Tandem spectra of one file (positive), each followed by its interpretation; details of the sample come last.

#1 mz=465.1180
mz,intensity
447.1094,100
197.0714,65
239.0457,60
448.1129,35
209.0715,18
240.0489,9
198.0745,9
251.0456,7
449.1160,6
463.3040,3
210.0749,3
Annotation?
Best ion formula, uncertain: C26H17N4O5+. (p = 0.51). It comes off at 26.5 min.
Peaks:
- 197.0714 C12H9N2O+
- 209.0715 C13H9N2O+
- 239.0457 C13H7N2O3+
- 447.1094 C26H15N4O4+

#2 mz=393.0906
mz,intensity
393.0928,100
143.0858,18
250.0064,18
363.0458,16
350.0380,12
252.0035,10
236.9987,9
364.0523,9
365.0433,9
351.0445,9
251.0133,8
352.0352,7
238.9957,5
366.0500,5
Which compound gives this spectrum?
Losses from the precursor: C3H6 to 351.0445. Fragments with one fitting formula: 143.0858 C11H11+. No formula scored well. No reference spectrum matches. It comes off at 26.2 min.

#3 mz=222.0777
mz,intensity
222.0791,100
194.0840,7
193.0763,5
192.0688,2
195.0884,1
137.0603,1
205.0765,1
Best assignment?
Probably not a sample metabolite as such: calcium adduct ion, CaC8H17NO2Na+. (p = 0.62). It comes off at 26.1 min.

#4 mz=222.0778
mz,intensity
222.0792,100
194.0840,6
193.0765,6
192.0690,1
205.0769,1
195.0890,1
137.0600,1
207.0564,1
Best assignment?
Probably not a sample metabolite as such: calcium adduct ion, CaC8H17NO2Na+. (p = 0.62). It comes off at 26.1 min.

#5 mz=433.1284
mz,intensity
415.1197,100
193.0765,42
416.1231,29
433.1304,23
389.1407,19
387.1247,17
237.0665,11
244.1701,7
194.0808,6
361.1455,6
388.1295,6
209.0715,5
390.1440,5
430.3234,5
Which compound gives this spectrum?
Losses from the precursor: H2O to 415.1197, CO2 to 389.1407, CH2O2 to 387.1247. Tentative formulas, best first: C17H25N2O9S+ 0.08. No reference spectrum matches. It comes off at 25.5 min.

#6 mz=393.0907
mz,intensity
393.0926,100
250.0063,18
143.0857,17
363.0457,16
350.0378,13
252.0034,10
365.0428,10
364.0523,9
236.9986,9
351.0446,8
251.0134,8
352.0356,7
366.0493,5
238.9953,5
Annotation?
Losses from the precursor: C3H6 to 351.0446. Fragments with one fitting formula: 143.0857 C11H11+. Tentative formulas, best first: C17H17N2O9+ 0.09. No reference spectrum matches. It comes off at 26.2 min.

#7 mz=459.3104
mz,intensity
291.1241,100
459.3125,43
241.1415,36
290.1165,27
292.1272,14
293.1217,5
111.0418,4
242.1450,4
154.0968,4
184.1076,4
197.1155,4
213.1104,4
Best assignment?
C23H48NaO5S+; most likely C23H48O5S as [M+Na]+. No structure assigned. (p = 0.72). It comes off at 26.7 min.
Possible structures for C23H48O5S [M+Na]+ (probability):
- CCCCCCCCCCCCS(=O)CCOCCOCCOCCOCCC (in silico): 16%
- not listed: 84%
Peaks:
- 111.0418 C4H8NaO2+
- 197.1155 C9H18NaO3+
- 241.1415 C11H22NaO4+
- 291.1241 C11H24NaO5S+
- 459.3125 C23H48NaO5S+ (precursor)

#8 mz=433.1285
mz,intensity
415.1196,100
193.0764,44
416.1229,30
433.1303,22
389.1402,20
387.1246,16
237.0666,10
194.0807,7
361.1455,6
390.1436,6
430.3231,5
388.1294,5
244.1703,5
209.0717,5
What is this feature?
Losses from the precursor: H2O to 415.1196, CO2 to 389.1402, CH2O2 to 387.1246. Tentative formulas, best first: C17H25N2O9S+ 0.09. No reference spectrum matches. It comes off at 25.5 min.

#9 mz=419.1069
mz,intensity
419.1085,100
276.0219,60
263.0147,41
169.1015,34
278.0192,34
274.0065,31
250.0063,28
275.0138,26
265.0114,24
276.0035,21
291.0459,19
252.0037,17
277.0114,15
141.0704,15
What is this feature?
Likely metal adduct ion. (p = 0.63). It comes off at 26.4 min.

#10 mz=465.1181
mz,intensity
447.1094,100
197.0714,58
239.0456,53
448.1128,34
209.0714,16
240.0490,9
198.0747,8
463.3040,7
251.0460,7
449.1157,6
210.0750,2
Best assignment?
Best ion formula, uncertain: C26H17N4O5+. (p = 0.51). It comes off at 26.5 min.
Peaks:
- 197.0714 C12H9N2O+
- 209.0714 C13H9N2O+
- 239.0456 C13H7N2O3+
- 447.1094 C26H15N4O4+

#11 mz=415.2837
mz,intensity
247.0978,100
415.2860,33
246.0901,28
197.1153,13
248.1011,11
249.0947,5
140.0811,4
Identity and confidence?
Best ion formula, uncertain: C21H44NaO4S+. (p = 0.61). It comes off at 27.1 min.
Peaks:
- 197.1153 C9H18NaO3+
- 247.0978 C9H20NaO4S+
- 415.2860 C21H44NaO4S+ (precursor)

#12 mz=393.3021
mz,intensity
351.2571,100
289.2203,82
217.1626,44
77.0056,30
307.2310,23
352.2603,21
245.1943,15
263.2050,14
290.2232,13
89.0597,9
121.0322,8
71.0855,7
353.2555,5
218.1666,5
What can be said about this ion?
Losses from the precursor: C3H6 to 351.2571. Fragments with one fitting formula: 89.0597 C4H9O2+, 71.0855 C5H11+. Tentative formulas, best first: C21H45O4S+ 0.14. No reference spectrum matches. It comes off at 27.0 min.

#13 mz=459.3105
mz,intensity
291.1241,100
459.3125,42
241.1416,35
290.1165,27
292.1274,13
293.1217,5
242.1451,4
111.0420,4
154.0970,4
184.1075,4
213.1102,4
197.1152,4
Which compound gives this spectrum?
C23H48NaO5S+; most likely C23H48O5S as [M+Na]+. No structure assigned. (p = 0.72). It comes off at 26.7 min.
Possible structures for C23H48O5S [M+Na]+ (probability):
- CCCCCCCCCCCCS(=O)CCOCCOCCOCCOCCC (in silico): 16%
- not listed: 84%
Peaks:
- 111.0420 C4H8NaO2+
- 241.1416 C11H22NaO4+
- 291.1241 C11H24NaO5S+
- 459.3125 C23H48NaO5S+ (precursor)

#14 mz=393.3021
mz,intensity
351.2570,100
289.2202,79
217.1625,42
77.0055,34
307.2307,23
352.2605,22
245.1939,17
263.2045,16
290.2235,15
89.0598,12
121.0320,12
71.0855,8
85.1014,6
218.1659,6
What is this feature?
Losses from the precursor: C3H6 to 351.2570. Fragments with one fitting formula: 89.0598 C4H9O2+, 85.1014 C6H13+, 71.0855 C5H11+. Tentative formulas, best first: C21H45O4S+ 0.22. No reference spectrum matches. It comes off at 27.1 min.

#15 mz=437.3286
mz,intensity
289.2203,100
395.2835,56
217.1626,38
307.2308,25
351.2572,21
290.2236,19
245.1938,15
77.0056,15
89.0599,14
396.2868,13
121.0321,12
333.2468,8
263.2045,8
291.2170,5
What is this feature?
Best ion formula, uncertain: C23H49O5S+. Another ion of the same compound would help confirm this. (p = 0.70). It comes off at 26.7 min.
Peaks:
- 77.0056 C2H5OS+
- 121.0321 C4H9O2S+
- 217.1626 C12H25OS+
- 245.1938 C14H29OS+
- 263.2045 C14H31O2S+
- 289.2203 C16H33O2S+
- 291.2170 C15H31O5+
- 307.2308 C16H35O3S+
- 333.2468 C18H37O3S+
- 351.2572 C18H39O4S+
- 395.2835 C20H43O5S+

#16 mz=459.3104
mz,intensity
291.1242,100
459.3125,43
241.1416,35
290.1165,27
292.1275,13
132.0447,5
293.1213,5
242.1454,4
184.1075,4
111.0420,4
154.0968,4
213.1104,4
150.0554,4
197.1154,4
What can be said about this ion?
C23H48NaO5S+; most likely C23H48O5S as [M+Na]+. No structure assigned. (p = 0.72). It comes off at 26.7 min.
Possible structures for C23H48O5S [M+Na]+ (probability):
- CCCCCCCCCCCCS(=O)CCOCCOCCOCCOCCC (in silico): 16%
- not listed: 84%
Peaks:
- 111.0420 C4H8NaO2+
- 241.1416 C11H22NaO4+
- 291.1242 C11H24NaO5S+
- 459.3125 C23H48NaO5S+ (precursor)

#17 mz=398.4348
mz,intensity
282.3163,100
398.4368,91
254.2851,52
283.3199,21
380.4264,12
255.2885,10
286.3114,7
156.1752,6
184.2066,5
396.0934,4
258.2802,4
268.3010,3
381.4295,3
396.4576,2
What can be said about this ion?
Tentatively decyl-hydroxy-dioctylazanium, CCCCCCCCCC[N+](O)(CCCCCCCC)CCCCCCCC or a related isomer (C26H56NO, [M]+). (p = 0.63). It comes off at 26.3 min.
Possible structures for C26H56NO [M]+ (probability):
- decyl-hydroxy-dioctylazanium, CCCCCCCCCC[N+](O)(CCCCCCCC)CCCCCCCC: 63%
- not listed: 37%
Peaks:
- 156.1752 C10H22N+
- 184.2066 C12H26N+
- 254.2851 C17H36N+
- 282.3163 C19H40N+
- 286.3114 C18H40NO+
- 380.4264 C26H54N+
- 398.4368 C26H56NO+ (precursor)

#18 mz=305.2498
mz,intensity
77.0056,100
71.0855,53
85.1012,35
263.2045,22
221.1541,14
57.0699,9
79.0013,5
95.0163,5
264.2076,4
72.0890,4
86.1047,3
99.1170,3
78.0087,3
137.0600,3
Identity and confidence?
C17H37O2S+; most likely C17H36O2S as [M+H]+. No structure assigned. (p = 0.71). It comes off at 27.2 min.
Possible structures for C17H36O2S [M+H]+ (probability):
- CCCCCCCCCCCCS(=O)CCOC(C)C (in silico): 16%
- not listed: 84%
Peaks:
- 57.0699 C4H9+
- 71.0855 C5H11+
- 77.0056 C2H5OS+
- 85.1012 C6H13+
- 95.0163 C2H7O2S+
- 263.2045 C14H31O2S+

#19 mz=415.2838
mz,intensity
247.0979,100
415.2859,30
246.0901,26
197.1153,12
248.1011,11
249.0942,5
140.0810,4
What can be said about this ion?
Best ion formula, uncertain: C21H44NaO4S+. (p = 0.61). It comes off at 27.1 min.
Peaks:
- 197.1153 C9H18NaO3+
- 247.0979 C9H20NaO4S+
- 415.2859 C21H44NaO4S+ (precursor)

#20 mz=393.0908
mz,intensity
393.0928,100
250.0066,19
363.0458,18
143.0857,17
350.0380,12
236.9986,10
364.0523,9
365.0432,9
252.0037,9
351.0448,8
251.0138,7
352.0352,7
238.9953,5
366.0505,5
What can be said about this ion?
Losses from the precursor: C3H6 to 351.0448. Fragments with one fitting formula: 143.0857 C11H11+. Tentative formulas, best first: C17H17N2O9+ 0.09. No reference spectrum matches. It comes off at 26.3 min.

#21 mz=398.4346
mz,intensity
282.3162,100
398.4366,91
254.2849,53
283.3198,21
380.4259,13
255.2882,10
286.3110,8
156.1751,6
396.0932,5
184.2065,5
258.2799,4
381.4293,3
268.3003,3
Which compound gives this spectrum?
Tentatively decyl-hydroxy-dioctylazanium, CCCCCCCCCC[N+](O)(CCCCCCCC)CCCCCCCC or a related isomer (C26H56NO, [M]+). (p = 0.63). It comes off at 26.3 min.
Possible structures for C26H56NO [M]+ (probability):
- decyl-hydroxy-dioctylazanium, CCCCCCCCCC[N+](O)(CCCCCCCC)CCCCCCCC: 63%
- not listed: 37%
Peaks:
- 156.1751 C10H22N+
- 184.2065 C12H26N+
- 254.2849 C17H36N+
- 282.3162 C19H40N+
- 286.3110 C18H40NO+
- 380.4259 C26H54N+
- 398.4366 C26H56NO+ (precursor)

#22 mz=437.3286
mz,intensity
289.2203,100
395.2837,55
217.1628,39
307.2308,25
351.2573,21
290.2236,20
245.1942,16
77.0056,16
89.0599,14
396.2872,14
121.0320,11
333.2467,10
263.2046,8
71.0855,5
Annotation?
Best ion formula, uncertain: C23H49O5S+. Another ion of the same compound would help confirm this. (p = 0.70). It comes off at 26.7 min.
Peaks:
- 71.0855 C5H11+
- 77.0056 C2H5OS+
- 121.0320 C4H9O2S+
- 217.1628 C12H25OS+
- 245.1942 C14H29OS+
- 263.2046 C14H31O2S+
- 289.2203 C16H33O2S+
- 307.2308 C16H35O3S+
- 333.2467 C18H37O3S+
- 351.2573 C18H39O4S+
- 395.2837 C20H43O5S+

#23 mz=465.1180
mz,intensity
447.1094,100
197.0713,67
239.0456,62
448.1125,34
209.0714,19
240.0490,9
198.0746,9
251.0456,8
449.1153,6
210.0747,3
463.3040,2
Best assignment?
Best ion formula, uncertain: C26H17N4O5+. (p = 0.51). It comes off at 26.5 min.
Peaks:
- 197.0713 C12H9N2O+
- 209.0714 C13H9N2O+
- 239.0456 C13H7N2O3+
- 447.1094 C26H15N4O4+

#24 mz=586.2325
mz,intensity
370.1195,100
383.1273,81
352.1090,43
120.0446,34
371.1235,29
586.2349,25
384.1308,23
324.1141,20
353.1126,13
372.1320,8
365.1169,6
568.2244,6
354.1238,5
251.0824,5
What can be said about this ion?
No formula scored well. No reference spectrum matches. It comes off at 26.3 min.

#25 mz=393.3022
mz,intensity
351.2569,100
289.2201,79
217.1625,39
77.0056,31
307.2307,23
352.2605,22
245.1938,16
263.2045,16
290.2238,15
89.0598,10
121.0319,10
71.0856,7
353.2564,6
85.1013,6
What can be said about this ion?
Losses from the precursor: C3H6 to 351.2569. Fragments with one fitting formula: 89.0598 C4H9O2+, 85.1013 C6H13+, 71.0856 C5H11+. Tentative formulas, best first: C21H45O4S+ 0.08. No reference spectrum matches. It comes off at 27.0 min.

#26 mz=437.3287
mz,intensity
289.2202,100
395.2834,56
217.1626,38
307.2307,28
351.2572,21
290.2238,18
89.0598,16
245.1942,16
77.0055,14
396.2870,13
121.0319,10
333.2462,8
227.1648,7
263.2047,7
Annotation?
Best ion formula, uncertain: C23H49O5S+. Another ion of the same compound would help confirm this. (p = 0.70). It comes off at 26.8 min.
Peaks:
- 77.0055 C2H5OS+
- 121.0319 C4H9O2S+
- 217.1626 C12H25OS+
- 227.1648 C13H23O3+
- 245.1942 C14H29OS+
- 263.2047 C14H31O2S+
- 289.2202 C16H33O2S+
- 307.2307 C16H35O3S+
- 333.2462 C18H37O3S+
- 351.2572 C18H39O4S+
- 395.2834 C20H43O5S+

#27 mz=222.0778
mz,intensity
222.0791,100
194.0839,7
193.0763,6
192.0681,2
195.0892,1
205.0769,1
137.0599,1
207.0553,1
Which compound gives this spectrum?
Probably not a sample metabolite as such: calcium adduct ion, CaC8H17NO2Na+. (p = 0.62). It comes off at 26.2 min.

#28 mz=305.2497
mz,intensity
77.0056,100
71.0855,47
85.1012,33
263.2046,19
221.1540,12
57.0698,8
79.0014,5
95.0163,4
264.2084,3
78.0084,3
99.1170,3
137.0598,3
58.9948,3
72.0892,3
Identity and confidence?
C17H37O2S+; most likely C17H36O2S as [M+H]+. No structure assigned. (p = 0.71). It comes off at 27.2 min.
Possible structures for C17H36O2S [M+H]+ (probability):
- CCCCCCCCCCCCS(=O)CCOC(C)C (in silico): 16%
- not listed: 84%
Peaks:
- 57.0698 C4H9+
- 71.0855 C5H11+
- 77.0056 C2H5OS+
- 85.1012 C6H13+
- 263.2046 C14H31O2S+

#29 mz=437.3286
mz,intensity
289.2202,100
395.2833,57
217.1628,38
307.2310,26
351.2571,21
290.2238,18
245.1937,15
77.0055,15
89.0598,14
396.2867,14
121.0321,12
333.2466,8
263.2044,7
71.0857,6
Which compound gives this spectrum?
Best ion formula, uncertain: C23H49O5S+. Another ion of the same compound would help confirm this. (p = 0.70). It comes off at 26.7 min.
Peaks:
- 71.0857 C5H11+
- 77.0055 C2H5OS+
- 121.0321 C4H9O2S+
- 217.1628 C12H25OS+
- 245.1937 C14H29OS+
- 263.2044 C14H31O2S+
- 289.2202 C16H33O2S+
- 307.2310 C16H35O3S+
- 333.2466 C18H37O3S+
- 351.2571 C18H39O4S+
- 395.2833 C20H43O5S+

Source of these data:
Sample origin: Pseudomonas aurantiaca
Acquired on: maXis
Preparation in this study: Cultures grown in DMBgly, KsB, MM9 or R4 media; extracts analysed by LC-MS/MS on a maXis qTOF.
Strain: PB-St2
Study: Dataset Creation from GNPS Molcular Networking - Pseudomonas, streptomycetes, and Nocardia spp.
